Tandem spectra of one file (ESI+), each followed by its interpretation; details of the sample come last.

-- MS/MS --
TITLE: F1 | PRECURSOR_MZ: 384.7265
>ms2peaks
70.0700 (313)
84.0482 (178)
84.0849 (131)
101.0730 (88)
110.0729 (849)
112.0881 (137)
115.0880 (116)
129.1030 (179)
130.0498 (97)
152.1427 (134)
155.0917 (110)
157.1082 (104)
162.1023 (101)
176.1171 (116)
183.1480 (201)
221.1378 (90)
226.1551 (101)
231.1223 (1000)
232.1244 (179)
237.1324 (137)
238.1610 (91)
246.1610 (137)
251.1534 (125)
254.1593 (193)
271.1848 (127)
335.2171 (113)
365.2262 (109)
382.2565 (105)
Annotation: Small ions: 162.1023 C9H12N3+, 152.1427 C10H18N+, 130.0498 C5H8NO3+, 129.1030 C6H13N2O+. Formula: undetermined. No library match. tR 245 s.

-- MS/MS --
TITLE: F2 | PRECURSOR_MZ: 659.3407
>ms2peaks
70.0710 (29)
120.0802 (20)
169.0969 (23)
171.1122 (44) [C8H15N2O2+]
217.1315 (225)
218.1355 (34)
245.1115 (1000) [C8H15N5O4+•]
246.1149 (114)
268.1633 (82)
316.1649 (24)
387.2363 (42)
392.1813 (56) [C19H26N3O6+]
415.2316 (39)
489.2330 (143)
490.2374 (55)
560.2685 (21)
Annotation: [M+H]+ of C32H46N6O9; probably CC(NC(=O)C(N)C(C)C)C(=O)N1CCCC1C(=O)NC(Cc1ccccc1)C(=O)N1CCCC1C(=O)NC(CCC(=O)O)C(=O)O or a near isomer. Class: Carboxylic acids and derivatives. Confidence 0.80. tR 234 s.
Possible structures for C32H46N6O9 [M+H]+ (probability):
CC(NC(=O)C(N)C(C)C)C(=O)N1CCCC1C(=O)NC(Cc1ccccc1)C(=O)N1CCCC1C(=O)NC(CCC(=O)O)C(=O)O, p=80%
other, p=20%

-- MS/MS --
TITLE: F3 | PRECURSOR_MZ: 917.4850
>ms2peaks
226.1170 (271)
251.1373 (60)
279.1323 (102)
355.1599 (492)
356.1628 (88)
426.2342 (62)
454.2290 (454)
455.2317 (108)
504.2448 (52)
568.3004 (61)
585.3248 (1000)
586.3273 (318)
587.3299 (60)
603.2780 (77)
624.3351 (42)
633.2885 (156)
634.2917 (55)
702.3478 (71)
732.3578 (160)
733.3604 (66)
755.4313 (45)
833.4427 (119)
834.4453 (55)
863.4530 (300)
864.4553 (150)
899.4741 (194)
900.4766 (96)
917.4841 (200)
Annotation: Precursor loses H2O to 899.4741, 3 H2O to 863.4530. Formula: undetermined. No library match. tR 248 s.

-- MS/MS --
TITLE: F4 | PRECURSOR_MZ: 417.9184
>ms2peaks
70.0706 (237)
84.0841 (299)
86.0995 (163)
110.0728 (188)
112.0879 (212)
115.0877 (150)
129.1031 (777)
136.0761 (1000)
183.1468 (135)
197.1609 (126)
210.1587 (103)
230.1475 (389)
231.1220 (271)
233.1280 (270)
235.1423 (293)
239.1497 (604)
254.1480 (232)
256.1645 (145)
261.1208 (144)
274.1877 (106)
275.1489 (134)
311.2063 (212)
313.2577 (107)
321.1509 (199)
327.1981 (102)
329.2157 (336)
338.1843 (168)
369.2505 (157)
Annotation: Small ions: 136.0761 C8H10NO+, 129.1031 C6H13N2O+. Possible markers: 136.0761 (tyrosine immonium). Formula: undetermined. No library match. tR 255 s.

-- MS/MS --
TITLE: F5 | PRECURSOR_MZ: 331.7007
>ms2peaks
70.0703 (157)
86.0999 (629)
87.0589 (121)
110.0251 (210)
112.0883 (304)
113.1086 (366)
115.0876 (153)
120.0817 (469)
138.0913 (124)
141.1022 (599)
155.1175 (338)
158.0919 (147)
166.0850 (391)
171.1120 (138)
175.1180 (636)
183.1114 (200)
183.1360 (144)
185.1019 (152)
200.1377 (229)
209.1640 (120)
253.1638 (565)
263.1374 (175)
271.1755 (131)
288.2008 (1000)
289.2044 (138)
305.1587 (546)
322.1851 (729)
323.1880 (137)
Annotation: Formula: undetermined. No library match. tR 249 s.

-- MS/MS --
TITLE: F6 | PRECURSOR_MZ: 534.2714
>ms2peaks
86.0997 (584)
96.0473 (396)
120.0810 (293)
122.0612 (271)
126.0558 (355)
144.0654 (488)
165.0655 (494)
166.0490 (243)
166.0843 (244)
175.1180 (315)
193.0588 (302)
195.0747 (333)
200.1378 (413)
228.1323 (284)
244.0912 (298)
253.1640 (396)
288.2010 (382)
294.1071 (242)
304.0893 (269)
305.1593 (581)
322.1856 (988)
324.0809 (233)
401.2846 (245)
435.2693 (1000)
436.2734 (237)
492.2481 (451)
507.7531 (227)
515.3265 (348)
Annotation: Small ions: 144.0654 C6H10NO3+, 126.0558 C6H8NO2+, 120.0810 C8H10N+. Possible markers: 120.0810 (phenylalanine immonium). Formula: undetermined. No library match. tR 252 s.

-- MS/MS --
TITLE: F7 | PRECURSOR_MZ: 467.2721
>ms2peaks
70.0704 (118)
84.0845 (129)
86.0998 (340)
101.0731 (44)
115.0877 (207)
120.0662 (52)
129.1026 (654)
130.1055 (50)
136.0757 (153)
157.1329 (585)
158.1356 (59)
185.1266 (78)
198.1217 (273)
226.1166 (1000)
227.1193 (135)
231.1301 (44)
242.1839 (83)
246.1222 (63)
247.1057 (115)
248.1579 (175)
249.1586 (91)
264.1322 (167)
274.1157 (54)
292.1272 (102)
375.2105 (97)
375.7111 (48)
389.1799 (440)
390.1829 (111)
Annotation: Small ions: 129.1026 C6H13N2O+, 120.0662 C4H10NO3+. Formula: undetermined. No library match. tR 230 s.

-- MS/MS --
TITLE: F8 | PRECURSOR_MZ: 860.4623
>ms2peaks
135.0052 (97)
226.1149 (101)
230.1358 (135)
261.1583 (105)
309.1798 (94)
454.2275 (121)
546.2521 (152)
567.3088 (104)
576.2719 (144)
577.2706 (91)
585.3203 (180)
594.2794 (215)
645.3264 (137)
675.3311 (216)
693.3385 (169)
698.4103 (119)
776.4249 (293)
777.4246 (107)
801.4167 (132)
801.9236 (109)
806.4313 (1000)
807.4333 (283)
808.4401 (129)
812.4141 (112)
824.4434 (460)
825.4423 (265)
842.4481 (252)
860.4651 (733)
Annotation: Precursor loses H2O to 842.4481, 2 H2O to 824.4434, 3 H2O to 806.4313, C6H10O5 to 698.4103. Formula: undetermined. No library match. tR 241 s.

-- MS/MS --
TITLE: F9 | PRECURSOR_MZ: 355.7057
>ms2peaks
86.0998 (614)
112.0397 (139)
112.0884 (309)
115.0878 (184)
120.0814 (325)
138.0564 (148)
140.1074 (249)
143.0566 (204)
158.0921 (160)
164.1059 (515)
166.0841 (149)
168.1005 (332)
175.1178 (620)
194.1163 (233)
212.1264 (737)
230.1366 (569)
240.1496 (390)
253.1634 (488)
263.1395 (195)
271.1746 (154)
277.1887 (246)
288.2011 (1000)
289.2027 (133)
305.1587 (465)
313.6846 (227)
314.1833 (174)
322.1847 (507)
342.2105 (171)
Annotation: Small ions: 140.1074 C8H14NO+, 120.0814 C8H10N+, 112.0397 C5H6NO2+. Possible markers: 120.0814 (phenylalanine immonium). Formula: undetermined. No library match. tR 237 s.

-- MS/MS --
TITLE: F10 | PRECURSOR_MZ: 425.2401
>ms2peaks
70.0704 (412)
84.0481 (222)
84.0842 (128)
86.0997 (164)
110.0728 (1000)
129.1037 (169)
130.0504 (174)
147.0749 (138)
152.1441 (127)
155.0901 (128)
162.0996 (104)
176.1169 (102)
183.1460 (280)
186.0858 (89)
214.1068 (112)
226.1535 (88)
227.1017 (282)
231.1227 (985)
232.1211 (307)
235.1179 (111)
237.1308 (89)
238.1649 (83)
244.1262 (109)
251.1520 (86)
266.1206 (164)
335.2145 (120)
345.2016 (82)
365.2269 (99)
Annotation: Small ions: 152.1441 C10H18N+, 130.0504 C5H8NO3+. Formula: undetermined. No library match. tR 237 s.

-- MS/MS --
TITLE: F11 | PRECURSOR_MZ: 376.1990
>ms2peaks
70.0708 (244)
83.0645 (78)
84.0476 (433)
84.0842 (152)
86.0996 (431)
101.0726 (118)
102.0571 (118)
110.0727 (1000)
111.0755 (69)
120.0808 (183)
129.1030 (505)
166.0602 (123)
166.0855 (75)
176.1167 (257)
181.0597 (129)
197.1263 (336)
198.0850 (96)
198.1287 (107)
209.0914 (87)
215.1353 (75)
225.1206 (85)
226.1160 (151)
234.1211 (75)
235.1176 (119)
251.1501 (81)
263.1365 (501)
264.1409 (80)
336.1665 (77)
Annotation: Small ions: 129.1030 C6H13N2O+, 120.0808 C8H10N+. Possible markers: 120.0808 (phenylalanine immonium). Formula: undetermined. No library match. tR 231 s.

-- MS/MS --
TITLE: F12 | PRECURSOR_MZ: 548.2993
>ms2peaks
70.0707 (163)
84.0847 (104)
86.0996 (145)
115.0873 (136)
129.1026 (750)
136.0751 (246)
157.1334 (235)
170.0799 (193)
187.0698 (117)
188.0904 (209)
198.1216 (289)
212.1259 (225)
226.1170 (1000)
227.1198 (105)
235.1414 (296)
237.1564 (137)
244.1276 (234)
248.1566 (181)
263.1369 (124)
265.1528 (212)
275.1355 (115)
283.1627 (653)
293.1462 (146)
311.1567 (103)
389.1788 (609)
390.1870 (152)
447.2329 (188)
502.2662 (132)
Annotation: Small ions: 129.1026 C6H13N2O+, 115.0873 C5H11N2O+. Formula: undetermined. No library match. tR 230 s.

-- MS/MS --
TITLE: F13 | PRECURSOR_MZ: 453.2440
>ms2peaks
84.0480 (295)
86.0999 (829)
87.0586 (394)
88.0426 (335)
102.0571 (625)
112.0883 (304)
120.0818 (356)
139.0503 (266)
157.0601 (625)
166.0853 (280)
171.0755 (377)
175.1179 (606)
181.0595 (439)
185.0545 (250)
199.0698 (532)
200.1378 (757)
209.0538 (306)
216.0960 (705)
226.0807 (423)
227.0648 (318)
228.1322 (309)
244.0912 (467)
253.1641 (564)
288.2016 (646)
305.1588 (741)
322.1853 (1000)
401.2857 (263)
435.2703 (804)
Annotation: Small ions: 171.0755 C7H11N2O3+, 157.0601 C6H9N2O3+. Formula: undetermined. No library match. tR 251 s.

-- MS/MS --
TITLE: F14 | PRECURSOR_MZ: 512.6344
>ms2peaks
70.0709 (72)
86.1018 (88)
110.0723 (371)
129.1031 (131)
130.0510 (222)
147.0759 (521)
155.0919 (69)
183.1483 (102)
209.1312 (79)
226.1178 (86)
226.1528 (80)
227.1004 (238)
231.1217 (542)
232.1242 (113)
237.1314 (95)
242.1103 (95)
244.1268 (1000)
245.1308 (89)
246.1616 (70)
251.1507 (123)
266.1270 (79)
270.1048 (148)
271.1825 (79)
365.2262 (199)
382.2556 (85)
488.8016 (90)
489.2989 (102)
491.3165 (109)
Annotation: Small ions: 155.0919 C6H11N4O+, 147.0759 C5H11N2O3+, 129.1031 C6H13N2O+. Formula: undetermined. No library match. tR 242 s.

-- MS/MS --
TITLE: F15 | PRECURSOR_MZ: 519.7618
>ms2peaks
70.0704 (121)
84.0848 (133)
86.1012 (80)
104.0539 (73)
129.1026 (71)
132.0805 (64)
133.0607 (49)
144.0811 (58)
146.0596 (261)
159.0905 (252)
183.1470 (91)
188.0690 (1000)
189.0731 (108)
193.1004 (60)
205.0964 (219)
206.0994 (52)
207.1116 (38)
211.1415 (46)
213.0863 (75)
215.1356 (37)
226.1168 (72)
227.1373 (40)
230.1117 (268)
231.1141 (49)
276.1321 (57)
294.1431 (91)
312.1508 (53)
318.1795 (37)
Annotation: Small ions: 144.0811 C10H10N+, 132.0805 C9H10N+, 129.1026 C6H13N2O+. Formula: undetermined. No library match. tR 255 s.

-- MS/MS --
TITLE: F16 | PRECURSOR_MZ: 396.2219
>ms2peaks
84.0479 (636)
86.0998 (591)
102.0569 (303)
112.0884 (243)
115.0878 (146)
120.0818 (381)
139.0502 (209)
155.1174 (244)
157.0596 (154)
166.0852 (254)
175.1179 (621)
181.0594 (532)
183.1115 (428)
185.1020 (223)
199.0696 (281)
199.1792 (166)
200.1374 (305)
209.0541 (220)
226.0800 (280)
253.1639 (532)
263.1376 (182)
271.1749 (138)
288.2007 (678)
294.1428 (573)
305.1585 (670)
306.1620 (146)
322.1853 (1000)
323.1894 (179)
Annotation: Precursor loses C3H9NO2 to 305.1585. Small ions: 139.0502 C6H7N2O2+. Formula: undetermined. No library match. tR 252 s.

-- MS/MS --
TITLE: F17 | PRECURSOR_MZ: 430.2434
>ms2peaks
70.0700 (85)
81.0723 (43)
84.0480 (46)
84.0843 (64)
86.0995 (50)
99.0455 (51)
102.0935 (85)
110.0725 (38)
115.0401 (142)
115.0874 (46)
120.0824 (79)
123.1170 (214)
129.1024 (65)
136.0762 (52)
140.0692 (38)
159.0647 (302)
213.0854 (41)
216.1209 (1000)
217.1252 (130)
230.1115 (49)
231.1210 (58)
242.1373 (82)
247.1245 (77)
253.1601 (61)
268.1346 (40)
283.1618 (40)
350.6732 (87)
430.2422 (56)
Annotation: Small ions: 136.0762 C8H10NO+, 129.1024 C6H13N2O+, 123.1170 C9H15+. Formula: undetermined. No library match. tR 247 s.

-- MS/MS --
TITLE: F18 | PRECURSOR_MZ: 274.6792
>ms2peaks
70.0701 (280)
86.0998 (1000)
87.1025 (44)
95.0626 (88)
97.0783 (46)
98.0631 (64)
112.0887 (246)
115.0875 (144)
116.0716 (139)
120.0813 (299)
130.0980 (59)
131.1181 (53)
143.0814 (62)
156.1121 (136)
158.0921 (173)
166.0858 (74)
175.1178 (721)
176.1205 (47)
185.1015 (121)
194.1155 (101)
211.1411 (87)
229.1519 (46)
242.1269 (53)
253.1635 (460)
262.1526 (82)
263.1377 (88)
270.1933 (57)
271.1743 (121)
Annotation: Formula: undetermined. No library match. tR 239 s.

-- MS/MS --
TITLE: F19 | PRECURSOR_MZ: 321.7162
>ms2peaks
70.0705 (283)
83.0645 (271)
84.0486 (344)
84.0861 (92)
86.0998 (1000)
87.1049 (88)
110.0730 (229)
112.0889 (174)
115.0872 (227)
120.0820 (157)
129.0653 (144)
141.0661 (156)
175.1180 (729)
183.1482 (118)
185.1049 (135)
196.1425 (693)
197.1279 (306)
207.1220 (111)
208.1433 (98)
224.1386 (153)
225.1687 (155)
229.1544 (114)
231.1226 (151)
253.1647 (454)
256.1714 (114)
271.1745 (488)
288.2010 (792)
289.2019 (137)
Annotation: Small ions: 115.0872 C5H11N2O+. Formula: undetermined. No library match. tR 244 s.

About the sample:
Source given for the study: food metagenome
Instrument: maXis
Preparation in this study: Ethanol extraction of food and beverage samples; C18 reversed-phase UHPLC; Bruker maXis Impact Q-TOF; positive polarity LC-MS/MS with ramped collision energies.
This injection: method: C18 RP-UHPLC, Bruker maXis Impact Q-TOF, positive mode LC-MS/MS; material: food and beverage; extract: ethanol
Project: Global Foodomics dataset 3500
Repository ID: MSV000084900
